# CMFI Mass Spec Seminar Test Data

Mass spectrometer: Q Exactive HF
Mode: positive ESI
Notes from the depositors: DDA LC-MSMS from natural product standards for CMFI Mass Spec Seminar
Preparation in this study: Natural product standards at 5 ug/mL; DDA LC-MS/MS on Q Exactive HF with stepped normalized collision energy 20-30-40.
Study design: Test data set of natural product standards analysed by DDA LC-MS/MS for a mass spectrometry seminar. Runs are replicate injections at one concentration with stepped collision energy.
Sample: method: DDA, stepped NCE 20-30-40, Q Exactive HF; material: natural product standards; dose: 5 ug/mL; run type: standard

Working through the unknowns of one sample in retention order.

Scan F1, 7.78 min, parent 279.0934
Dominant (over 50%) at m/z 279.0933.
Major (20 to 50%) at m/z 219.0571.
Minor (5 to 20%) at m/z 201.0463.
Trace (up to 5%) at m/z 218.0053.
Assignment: Best ion formula, uncertain: C18H16OP+. This scan alone may not settle the call.

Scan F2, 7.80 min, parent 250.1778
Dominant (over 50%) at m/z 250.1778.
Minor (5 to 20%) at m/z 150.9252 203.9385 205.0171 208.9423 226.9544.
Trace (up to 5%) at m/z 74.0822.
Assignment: Ion formula C13H25NNaO2+; adduct and structure open. This ion alone may not settle the call.

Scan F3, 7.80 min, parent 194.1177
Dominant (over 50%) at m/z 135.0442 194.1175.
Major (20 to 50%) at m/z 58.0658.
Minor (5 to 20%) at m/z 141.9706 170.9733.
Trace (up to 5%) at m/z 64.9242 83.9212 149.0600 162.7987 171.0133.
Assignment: Tentatively (4-carboxyphenyl)methyl-trimethylazanium, C[N+](C)(C)Cc1ccc(C(=O)O)cc1 or a related isomer (C11H16NO2, [M]+).
Annotated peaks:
m/z 58.0658 C3H8N+
m/z 135.0442 C8H7O2+
m/z 149.0600 C9H9O2+
m/z 194.1175 C11H16NO2+ (precursor)
Possible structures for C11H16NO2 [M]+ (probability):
(4-carboxyphenyl)methyl-trimethylazanium, C[N+](C)(C)Cc1ccc(C(=O)O)cc1 (39%)
(3-carboxyphenyl)methyl-trimethylazanium, C[N+](C)(C)Cc1cccc(C(=O)O)c1 (6%)
none of these (55%)
